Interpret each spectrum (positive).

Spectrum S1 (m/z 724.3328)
71.0498/141 [C4H7O+], 109.0282/33 [C6H5O2+], 169.0485/15 [C8H9O4+], 197.0799/72 [C10H13O4+], 257.1043/227, 258.1042/50, 285.1296/19 [C14H21O6+], 345.1531/368 [C16H25O8+], 346.1574/47, 347.1600/25, 374.1825/21 [C17H28NO8+], 415.1888/15, 724.3374/1000 [precursor]
What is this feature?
Composition C32H54NO17+; not identified further. A better scan would help confirm this. tR 2.3 min.

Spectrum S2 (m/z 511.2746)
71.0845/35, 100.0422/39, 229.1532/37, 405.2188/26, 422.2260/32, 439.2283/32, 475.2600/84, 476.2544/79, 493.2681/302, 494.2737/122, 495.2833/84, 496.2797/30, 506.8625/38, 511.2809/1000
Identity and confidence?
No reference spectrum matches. No formula scored well. Neutral losses: H2O to 493.2681. By mass alone: 71.0845 C5H11+. tR 2.2 min.

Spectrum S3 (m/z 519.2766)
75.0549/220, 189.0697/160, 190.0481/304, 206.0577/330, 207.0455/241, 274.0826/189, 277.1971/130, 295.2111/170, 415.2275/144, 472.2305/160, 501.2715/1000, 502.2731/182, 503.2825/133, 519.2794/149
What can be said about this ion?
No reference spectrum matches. No formula scored well. By mass alone: 75.0549 C2H7N2O+. tR 2.2 min.

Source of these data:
Sample origin: Antarctic bacteria
Instrument: Agilent QTOF
Title: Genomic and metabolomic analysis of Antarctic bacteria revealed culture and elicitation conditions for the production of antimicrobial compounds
Keywords: Metabolome, Antarctic, Bacteria
